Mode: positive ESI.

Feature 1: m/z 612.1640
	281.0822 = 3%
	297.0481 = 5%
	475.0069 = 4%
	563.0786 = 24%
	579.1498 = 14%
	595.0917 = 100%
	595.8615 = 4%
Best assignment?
Reads as siloxane background ion. This scan alone may not settle the call. It comes off at 851 s.

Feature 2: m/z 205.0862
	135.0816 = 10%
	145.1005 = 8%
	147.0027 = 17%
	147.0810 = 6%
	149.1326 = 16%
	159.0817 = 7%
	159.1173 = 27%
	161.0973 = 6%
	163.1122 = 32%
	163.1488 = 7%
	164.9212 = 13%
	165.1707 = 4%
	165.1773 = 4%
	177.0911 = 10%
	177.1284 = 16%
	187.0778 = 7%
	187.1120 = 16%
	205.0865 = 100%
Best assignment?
The ion is C12H13O3+. This scan alone may not settle the call. It comes off at 853 s.

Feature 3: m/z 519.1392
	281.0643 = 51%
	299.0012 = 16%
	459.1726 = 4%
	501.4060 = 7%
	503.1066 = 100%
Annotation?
Reads as siloxane background ion. This scan alone may not settle the call. It comes off at 863 s.

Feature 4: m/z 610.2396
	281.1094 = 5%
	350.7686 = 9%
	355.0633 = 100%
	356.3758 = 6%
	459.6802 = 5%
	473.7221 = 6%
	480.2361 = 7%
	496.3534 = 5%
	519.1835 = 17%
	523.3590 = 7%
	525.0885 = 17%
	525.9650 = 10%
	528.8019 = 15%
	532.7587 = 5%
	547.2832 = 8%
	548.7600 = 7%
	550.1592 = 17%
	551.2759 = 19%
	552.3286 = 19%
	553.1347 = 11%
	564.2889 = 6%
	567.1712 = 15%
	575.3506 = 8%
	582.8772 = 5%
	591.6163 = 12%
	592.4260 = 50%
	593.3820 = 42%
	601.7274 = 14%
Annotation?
Reads as siloxane background ion. This scan alone may not settle the call. It comes off at 875 s.

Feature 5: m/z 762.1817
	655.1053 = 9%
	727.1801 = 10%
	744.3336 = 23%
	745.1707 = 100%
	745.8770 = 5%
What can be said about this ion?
Reads as siloxane background ion. This scan alone may not settle the call. It comes off at 882 s.

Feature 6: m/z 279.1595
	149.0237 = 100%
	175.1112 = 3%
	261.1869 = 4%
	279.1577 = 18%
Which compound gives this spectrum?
C16H23O4+; most likely C16H22O4 as [M+H]+. No structure assigned. It comes off at 885 s.
Structure candidates for C16H22O4 [M+H]+, most likely first: Dibutyl phthalate, CCCCOC(=O)c1ccccc1C(=O)OCCCC, p=30%; MEHP, CCCCC(CC)COC(=O)c1ccccc1C(=O)O, p=17%; Diisobutyl phthalate, CC(C)COC(=O)c1ccccc1C(=O)OCC(C)C, p=13%; Octyl hydrogen phthalate, CCCCCCCCOC(=O)c1ccccc1C(=O)O, p=6%; none of these, p=34%
Annotated peaks: 149.0237 C8H5O3+; 279.1577 C16H23O4+ (precursor)

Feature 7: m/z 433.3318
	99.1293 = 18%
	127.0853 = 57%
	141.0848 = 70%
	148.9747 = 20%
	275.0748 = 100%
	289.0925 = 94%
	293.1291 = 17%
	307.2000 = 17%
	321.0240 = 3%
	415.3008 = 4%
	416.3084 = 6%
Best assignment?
Best ion formula, uncertain: C27H45O4+. This scan alone may not settle the call. Some main peaks are unassigned, so the spectrum may be mixed. It comes off at 887 s.

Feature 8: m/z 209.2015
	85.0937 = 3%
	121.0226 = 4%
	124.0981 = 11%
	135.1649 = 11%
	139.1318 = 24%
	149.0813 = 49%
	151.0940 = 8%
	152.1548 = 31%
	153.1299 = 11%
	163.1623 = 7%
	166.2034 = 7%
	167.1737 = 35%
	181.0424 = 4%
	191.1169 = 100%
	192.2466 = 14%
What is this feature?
Reads as siloxane background ion. This scan alone may not settle the call. It comes off at 901 s.

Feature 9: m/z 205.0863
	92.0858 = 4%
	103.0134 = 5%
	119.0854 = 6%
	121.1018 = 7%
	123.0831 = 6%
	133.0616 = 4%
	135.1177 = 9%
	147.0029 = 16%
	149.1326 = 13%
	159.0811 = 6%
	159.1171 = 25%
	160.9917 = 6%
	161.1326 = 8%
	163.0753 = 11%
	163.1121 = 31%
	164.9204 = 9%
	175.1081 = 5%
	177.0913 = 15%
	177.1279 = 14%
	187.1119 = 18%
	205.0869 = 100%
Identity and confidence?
Best ion formula, uncertain: C12H13O3+. This scan alone may not settle the call. It comes off at 901 s.

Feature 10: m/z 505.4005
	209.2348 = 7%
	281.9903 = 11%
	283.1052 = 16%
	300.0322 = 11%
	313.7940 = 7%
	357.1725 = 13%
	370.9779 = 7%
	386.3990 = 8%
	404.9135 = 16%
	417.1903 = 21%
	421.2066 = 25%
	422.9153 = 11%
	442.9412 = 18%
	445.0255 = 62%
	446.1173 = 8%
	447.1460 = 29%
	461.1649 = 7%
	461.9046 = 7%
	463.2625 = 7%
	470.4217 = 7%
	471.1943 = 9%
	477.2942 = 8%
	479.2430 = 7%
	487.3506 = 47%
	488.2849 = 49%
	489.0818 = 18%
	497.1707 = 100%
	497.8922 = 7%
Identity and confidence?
Best ion formula, uncertain: C30H53N2O4+. This scan alone may not settle the call. Some main peaks are unassigned, so the spectrum may be mixed. It comes off at 904 s.

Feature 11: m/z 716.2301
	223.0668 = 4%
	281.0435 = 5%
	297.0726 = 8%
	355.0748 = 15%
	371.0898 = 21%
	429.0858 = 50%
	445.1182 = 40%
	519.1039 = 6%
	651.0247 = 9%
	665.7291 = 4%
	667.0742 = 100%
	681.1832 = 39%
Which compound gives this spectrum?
Reads as siloxane background ion. This scan alone may not settle the call. It comes off at 904 s.

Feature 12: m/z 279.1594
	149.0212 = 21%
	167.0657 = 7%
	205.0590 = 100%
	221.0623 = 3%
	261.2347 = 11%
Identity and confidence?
The ion is C16H23O4+. This scan alone may not settle the call. Some main peaks are unassigned, so the spectrum may be mixed. It comes off at 906 s.

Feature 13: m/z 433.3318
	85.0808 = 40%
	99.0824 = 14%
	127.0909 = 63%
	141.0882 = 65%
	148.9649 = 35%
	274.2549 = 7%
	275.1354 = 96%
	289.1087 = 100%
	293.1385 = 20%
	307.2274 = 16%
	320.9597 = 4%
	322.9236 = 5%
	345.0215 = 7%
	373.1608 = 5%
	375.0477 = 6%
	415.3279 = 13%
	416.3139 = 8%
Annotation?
Best ion formula, uncertain: C27H45O4+. This scan alone may not settle the call. Some main peaks are unassigned, so the spectrum may be mixed. It comes off at 909 s.

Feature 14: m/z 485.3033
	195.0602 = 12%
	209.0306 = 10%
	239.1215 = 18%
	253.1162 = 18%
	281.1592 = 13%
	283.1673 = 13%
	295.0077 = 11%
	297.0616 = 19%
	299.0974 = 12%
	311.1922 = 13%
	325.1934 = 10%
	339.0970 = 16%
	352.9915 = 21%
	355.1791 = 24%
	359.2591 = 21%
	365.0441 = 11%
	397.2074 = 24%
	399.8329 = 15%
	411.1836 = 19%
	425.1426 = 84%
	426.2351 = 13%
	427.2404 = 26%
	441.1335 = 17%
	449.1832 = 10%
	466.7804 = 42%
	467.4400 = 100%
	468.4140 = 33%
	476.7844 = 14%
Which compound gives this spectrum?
Best ion formula, uncertain: C28H46KO4+. This ion alone may not settle the call. It comes off at 914 s.

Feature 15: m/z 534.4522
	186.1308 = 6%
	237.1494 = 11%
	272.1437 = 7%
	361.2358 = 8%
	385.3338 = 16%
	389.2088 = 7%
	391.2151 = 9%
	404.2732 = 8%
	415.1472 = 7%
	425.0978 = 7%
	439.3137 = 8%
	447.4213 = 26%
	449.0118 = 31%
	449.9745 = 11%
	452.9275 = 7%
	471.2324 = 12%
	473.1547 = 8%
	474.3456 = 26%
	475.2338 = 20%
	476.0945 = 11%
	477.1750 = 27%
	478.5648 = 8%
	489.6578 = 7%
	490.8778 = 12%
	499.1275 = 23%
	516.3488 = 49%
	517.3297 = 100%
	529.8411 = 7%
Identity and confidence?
Best ion formula, uncertain: C33H60NO4+. This scan alone may not settle the call. Some main peaks are unassigned, so the spectrum may be mixed. It comes off at 915 s.

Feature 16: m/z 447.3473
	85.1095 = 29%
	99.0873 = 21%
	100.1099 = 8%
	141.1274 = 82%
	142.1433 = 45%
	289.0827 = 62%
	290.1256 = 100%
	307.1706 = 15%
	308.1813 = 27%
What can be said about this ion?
Best ion formula, uncertain: C28H47O4+. This scan alone may not settle the call. Some main peaks are unassigned, so the spectrum may be mixed. It comes off at 921 s.

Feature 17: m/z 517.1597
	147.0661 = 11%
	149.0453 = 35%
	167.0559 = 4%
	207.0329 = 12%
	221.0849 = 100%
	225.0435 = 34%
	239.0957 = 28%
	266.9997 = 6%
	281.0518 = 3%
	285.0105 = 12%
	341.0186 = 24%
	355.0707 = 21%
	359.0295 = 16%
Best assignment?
Reads as siloxane background ion. It comes off at 921 s.

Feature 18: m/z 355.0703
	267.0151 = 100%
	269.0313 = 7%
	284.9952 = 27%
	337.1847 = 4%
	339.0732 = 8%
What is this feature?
Reads as siloxane background ion. This scan alone may not settle the call. It comes off at 940 s.

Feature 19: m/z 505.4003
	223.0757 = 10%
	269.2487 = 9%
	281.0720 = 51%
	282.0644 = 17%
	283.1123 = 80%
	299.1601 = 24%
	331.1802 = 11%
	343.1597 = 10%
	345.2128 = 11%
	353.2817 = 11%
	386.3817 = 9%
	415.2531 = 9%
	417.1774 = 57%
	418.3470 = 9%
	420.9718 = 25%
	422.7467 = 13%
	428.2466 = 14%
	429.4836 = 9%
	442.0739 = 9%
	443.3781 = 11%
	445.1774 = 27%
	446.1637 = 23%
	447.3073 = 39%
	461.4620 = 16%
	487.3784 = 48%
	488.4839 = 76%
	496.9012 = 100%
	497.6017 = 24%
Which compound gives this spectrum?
Best ion formula, uncertain: C30H53N2O4+. This scan alone may not settle the call. Some main peaks are unassigned, so the spectrum may be mixed. It comes off at 944 s.

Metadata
Acquired on: LTQ Velos ETD
Sample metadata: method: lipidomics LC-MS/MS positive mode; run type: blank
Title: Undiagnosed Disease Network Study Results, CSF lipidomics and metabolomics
